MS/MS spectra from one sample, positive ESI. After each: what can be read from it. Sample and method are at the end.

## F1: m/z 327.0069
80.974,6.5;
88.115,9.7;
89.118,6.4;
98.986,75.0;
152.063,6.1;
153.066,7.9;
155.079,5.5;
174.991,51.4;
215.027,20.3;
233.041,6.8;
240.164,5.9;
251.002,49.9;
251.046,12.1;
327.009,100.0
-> Best ion formula, uncertain: C9H19Cl3O4P+. This spectrum alone may not be enough to confirm it. Retention 4.8 min.

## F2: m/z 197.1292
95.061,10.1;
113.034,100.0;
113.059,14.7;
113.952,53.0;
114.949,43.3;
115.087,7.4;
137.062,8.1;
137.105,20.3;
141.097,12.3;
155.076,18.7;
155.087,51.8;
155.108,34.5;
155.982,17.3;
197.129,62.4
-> Best ion formula, uncertain: C10H17N2O2+. This spectrum alone may not be enough to confirm it. Retention 4.9 min.

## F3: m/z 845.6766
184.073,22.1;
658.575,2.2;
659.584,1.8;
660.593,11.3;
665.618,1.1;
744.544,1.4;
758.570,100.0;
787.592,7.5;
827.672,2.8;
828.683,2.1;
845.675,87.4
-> Best ion formula, uncertain: C47H94N2O8P+. Retention 6.4 min.
Assigned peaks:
  184.073 C5H15NO4P+
  660.593 C42H78NO4+ (loss of C5H16NO4P)
  758.570 C42H81NO8P+ (loss of C5H13N)
  787.592 C43H84N2O8P+ (loss of C4H10)
  845.675 C47H94N2O8P+ precursor

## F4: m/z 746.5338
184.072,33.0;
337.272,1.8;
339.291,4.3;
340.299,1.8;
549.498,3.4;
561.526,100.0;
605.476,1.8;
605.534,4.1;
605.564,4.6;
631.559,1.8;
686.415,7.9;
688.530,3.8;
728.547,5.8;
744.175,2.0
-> C40H77NO9P+; most likely C40H76NO9P as [M+H]+. No structure assigned. Class: Glycerophospholipids. (p = 0.84). Retention 5.5 min.
Assigned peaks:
  184.072 C5H15NO4P+
  339.291 C21H39O3+
  561.526 C37H69O3+ (loss of C3H8NO6P)

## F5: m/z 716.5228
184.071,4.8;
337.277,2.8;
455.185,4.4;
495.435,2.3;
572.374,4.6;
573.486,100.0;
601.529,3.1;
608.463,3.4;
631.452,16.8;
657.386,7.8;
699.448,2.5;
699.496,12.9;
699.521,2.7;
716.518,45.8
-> Precursor loses NH3 to 699.496. Ranked ion formulas (unconfirmed): C38H74N3O7S+, score 0.10. Retention 5.3 min.

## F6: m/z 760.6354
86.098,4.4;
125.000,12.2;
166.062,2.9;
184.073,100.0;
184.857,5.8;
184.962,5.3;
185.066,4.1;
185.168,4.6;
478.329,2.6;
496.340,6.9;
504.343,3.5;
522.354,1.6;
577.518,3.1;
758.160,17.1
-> C42H87N3O6P+; most likely C42H83N2O6P as [M+NH4]+. No structure assigned. (p = 0.82). Retention 6.6 min.
Assigned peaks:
  125.000 C2H6O4P+

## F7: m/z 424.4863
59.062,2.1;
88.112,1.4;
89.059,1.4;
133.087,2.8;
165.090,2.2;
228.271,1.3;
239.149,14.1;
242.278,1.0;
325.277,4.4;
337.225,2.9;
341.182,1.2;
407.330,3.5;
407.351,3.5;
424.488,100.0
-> Fragments with one fitting formula: 133.087 C6H13O3+, 89.059 C4H9O2+, 88.112 C5H14N+. Often a marker: 133.087 (polyethylene glycol unit); isomers are possible. Retention 5.1 min.

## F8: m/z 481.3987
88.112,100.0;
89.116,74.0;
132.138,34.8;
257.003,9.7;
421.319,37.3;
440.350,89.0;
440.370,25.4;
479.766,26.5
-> Fragments with one fitting formula: 132.138 C7H18NO+, 88.112 C5H14N+. Retention 4.8 min.

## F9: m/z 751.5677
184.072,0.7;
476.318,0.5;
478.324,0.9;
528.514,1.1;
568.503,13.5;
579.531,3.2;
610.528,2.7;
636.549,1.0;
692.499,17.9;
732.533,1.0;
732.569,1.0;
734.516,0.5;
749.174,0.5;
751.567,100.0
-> Precursor loses C3H9N to 692.499. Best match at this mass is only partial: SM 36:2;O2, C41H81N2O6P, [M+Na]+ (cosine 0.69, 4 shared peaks). Retention 6.1 min.

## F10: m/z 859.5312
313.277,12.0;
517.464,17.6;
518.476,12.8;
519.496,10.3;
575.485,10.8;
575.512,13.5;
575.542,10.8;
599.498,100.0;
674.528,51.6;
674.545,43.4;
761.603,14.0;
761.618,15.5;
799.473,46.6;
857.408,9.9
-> Probably PI 36:4, C45H79O13P, as [M+H]+. (p = 0.76). Retention 5.2 min.
Assigned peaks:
  517.464 C34H61O3+
  519.496 C38H63+
  575.485 C33H67O7+
  575.542 C38H71O3+
  799.473 C42H72O12P+ (loss of C3H8O)

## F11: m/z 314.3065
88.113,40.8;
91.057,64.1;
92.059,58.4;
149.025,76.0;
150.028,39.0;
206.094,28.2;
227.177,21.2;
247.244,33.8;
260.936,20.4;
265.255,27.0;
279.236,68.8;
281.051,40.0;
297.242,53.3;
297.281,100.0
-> Precursor loses NH3 to 297.281. Fragments with one fitting formula: 88.113 C5H14N+. Retention 4.8 min.

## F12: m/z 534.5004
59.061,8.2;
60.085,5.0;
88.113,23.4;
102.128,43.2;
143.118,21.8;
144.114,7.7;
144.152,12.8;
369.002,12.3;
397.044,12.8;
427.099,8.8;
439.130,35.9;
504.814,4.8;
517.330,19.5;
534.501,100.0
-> Fragments with one fitting formula: 102.128 C6H16N+, 88.113 C5H14N+, 59.061 C2H7N2+. Retention 5.2 min.

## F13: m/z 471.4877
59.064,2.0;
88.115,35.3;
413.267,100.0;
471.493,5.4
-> Best ion formula, uncertain: C29H63N2O2+. Another ion of the same compound would help confirm this. Retention 5.2 min.

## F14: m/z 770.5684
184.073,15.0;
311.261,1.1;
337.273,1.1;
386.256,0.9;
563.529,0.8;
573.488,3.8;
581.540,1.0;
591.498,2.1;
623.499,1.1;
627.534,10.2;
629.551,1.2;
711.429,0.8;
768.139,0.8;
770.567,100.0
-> Best ion formula, uncertain: C41H82NNaO8P+. Another ion of the same compound would help confirm this. (p = 0.71). Retention 6.1 min.
Assigned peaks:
  573.488 C35H66NaO4+ (loss of C6H16NO4P)
  629.551 C39H74NaO4+ (loss of C2H8NO4P)
  770.567 C41H82NNaO8P+ precursor

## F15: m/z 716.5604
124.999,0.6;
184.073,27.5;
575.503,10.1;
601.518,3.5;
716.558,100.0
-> C40H79NO7P+; most likely C40H78NO7P as [M+H]+. No structure assigned. (p = 0.85). Retention 6.1 min.
Assigned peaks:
  184.073 C5H15NO4P+
  575.503 C37H67O4+ (loss of C3H12NO3P)
  601.518 C39H69O4+ (loss of CH10NO3P)
  716.558 C40H79NO7P+ precursor

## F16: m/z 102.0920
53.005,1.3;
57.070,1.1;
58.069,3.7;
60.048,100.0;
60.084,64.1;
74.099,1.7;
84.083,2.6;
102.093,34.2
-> Best ion formula, uncertain: C5H12NO+. Retention 4.7 min.

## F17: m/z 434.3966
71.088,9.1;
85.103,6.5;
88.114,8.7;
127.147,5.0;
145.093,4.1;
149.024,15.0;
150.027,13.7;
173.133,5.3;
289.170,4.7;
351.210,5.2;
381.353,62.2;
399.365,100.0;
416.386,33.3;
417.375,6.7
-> Precursor loses H2O to 416.386. Fragments with one fitting formula: 173.133 C13H17+. Retention 5.0 min.

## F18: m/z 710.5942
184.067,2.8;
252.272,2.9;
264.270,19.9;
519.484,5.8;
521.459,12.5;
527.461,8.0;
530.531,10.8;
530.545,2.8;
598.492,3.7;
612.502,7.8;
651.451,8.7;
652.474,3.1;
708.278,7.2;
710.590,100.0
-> Best ion formula, uncertain: C42H80NO7+. (p = 0.56). Retention 5.5 min.
Assigned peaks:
  264.270 C18H34N+
  521.459 C33H61O4+ (loss of C9H19NO3)
  530.531 C36H68NO+ (loss of C6H12O6)
  612.502 C39H66NO4+ (loss of C3H14O3)
  710.590 C42H80NO7+ precursor

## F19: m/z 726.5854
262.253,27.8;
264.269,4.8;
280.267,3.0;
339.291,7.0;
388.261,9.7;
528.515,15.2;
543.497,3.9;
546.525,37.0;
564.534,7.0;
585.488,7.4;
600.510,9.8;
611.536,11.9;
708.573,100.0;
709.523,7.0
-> Composition C42H80NO8+; not identified further. Retention 6.1 min.

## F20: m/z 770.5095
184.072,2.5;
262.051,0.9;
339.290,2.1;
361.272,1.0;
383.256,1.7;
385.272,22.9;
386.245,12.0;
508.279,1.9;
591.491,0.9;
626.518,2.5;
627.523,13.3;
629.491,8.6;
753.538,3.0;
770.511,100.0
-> Best ion formula, uncertain: C45H73NO7P+. Class: Glycerophospholipids. (p = 0.79). Retention 5.8 min.
Assigned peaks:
  339.290 C21H39O3+
  361.272 C23H37O3+
  386.245 C20H37NO4P+
  626.518 C40H68NO4+ (loss of C5H5O3P)
  770.511 C45H73NO7P+ precursor

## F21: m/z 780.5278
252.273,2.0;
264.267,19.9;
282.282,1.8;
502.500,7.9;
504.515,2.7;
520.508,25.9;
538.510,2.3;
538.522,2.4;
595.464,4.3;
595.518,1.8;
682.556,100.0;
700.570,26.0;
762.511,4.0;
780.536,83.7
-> Composition C40H78NO11S+; not identified further. Retention 4.9 min.

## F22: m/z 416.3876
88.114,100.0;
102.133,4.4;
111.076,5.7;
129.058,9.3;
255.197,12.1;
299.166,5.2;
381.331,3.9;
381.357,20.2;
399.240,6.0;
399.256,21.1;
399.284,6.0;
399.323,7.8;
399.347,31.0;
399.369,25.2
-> Best ion formula, uncertain: C28H50NO+. Another ion of the same compound would help confirm this. Retention 5.0 min.

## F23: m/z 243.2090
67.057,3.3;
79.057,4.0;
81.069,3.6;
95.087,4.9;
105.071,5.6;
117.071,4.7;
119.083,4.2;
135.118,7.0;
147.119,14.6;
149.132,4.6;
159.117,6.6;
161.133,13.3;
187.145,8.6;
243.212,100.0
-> Composition C18H27+; not identified further. A better scan would help confirm this. Retention 6.0 min.

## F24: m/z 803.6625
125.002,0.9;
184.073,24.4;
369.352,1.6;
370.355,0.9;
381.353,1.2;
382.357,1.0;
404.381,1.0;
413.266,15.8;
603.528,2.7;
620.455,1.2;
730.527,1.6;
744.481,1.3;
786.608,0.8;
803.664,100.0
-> Best ion formula, uncertain: C45H92N2O7P+. (p = 0.66). Retention 5.7 min.
Assigned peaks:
  184.073 C5H15NO4P+
  369.352 C27H45+
  381.353 C28H45+
  803.664 C45H92N2O7P+ precursor

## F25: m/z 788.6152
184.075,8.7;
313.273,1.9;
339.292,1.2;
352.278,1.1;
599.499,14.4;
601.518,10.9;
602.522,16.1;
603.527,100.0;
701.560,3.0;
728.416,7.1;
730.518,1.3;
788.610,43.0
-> A weak lead: PC 36:1, C44H86NO8P, [M+H]+. (p = 0.64). Retention 5.3 min.
Assigned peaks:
  603.527 C38H69NO4+•
  788.610 C44H87NO8P+ precursor

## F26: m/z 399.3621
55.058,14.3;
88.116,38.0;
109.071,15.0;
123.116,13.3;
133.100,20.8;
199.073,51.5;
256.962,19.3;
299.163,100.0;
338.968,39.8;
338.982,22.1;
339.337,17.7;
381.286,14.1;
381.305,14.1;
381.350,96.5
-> C28H47O+; most likely C28H46O as [M+H]+. No structure assigned. Retention 5.0 min.

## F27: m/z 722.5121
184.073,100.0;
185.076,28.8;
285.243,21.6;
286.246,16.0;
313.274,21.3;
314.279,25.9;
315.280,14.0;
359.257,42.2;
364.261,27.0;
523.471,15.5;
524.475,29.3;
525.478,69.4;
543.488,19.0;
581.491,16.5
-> Composition C41H73NO7P+; not identified further. Class: Glycerophospholipids. A better scan would help confirm this. (p = 0.96). Retention 6.3 min.
Assigned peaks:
  184.073 C5H15NO4P+
  285.243 C17H33O3+
  313.274 C19H37O3+
  359.257 C23H35O3+
  364.261 C18H39NO4P+
  523.471 C33H63O4+ (loss of C8H10NO3P)
  543.488 C33H68O3P+ (loss of C8H5NO4)

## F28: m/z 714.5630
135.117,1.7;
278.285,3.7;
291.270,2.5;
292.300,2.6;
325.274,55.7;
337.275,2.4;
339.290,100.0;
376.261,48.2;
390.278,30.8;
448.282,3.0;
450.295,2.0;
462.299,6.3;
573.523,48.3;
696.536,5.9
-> Ranked ion formulas (unconfirmed): C44H76NO6+, score 0.29. Retention 6.9 min.

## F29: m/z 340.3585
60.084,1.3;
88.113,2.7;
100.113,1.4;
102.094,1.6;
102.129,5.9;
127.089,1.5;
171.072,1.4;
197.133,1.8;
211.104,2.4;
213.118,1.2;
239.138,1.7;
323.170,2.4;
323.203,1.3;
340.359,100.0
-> Best ion formula, uncertain: C22H46NO+. This spectrum alone may not be enough to confirm it. Retention 5.4 min.

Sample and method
Species: Mus musculus
Study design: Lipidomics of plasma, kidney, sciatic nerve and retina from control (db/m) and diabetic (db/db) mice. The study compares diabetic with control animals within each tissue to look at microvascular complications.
Genotype: db/db
Material: sciatic nerve
Health: diabetic
Enos background: +/+
Dataset: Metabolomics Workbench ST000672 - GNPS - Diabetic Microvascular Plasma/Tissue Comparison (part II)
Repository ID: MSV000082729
